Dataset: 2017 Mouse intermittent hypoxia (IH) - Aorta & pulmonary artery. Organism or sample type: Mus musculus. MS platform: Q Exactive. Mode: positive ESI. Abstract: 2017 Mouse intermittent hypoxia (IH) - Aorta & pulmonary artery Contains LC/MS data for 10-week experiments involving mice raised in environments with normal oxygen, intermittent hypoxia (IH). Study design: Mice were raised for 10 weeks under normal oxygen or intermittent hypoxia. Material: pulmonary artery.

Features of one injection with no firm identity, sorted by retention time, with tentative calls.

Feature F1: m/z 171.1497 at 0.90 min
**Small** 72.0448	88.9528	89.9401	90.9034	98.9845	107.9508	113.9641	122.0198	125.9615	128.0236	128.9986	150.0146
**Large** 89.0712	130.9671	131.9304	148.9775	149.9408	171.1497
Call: Tentative composition C9H19N2O+. Much of the strong signal is not assigned to this ion.

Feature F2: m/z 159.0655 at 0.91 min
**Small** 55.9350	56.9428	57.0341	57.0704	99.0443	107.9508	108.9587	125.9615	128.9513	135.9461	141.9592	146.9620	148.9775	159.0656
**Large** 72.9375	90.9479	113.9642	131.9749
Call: Tentative composition C7H11O4+. Possibly formed in the source. Much of the strong signal is not assigned to this ion.

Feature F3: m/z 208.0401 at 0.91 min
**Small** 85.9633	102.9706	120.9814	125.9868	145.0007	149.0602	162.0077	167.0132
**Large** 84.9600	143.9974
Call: Likely calcium adduct ion: CaC7H10N3O2+.

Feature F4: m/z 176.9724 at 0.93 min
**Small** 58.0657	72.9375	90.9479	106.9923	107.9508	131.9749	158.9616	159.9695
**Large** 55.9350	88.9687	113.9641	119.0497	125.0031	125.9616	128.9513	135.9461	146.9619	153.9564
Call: Likely inorganic or metal-containing ion.

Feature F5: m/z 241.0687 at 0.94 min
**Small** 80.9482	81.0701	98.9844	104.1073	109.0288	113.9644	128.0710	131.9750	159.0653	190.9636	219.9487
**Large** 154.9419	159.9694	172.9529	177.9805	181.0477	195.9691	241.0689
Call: Composition C9H14NaO6+; not identified further. Much of the strong signal is not assigned to this ion.

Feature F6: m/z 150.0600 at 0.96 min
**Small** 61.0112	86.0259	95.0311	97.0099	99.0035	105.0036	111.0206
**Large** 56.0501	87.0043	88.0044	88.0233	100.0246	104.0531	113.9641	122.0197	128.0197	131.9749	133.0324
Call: Precursor loses NH3 to 133.0324. By mass alone: 56.0501 C3H6N+.

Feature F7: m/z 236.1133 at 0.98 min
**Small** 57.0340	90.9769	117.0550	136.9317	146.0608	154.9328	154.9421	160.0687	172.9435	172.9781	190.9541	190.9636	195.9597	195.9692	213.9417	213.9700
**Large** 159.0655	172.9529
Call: Likely triacetin, CC(=O)OCC(COC(C)=O)OC(C)=O (C9H14O6, [M+NH4]+).
Candidates for C9H14O6 [M+NH4]+, with the chance of each: triacetin, CC(=O)OCC(COC(C)=O)OC(C)=O (0.72) | 1,1-diacetyloxypropan-2-yl acetate, CC(=O)OC(C)C(OC(C)=O)OC(C)=O (0.05) | (5-acetyloxy-1,4-dioxan-2-yl)methyl acetate, CC(=O)OCC1COC(OC(C)=O)CO1 (0.03) | 3,3-diacetyloxypropyl acetate, CC(=O)OCCC(OC(C)=O)OC(C)=O (0.03) | none of these (0.17)
Peaks: 159.0655 = C7H11O4+ | 117.0550 = C5H9O3+ | 57.0340 = C3H5O+

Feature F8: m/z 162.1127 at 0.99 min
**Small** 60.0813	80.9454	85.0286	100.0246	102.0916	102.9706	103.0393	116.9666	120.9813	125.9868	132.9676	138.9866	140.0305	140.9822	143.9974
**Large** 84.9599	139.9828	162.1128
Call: Composition C7H16NO3+; not identified further. Much of the strong signal is not assigned to this ion.
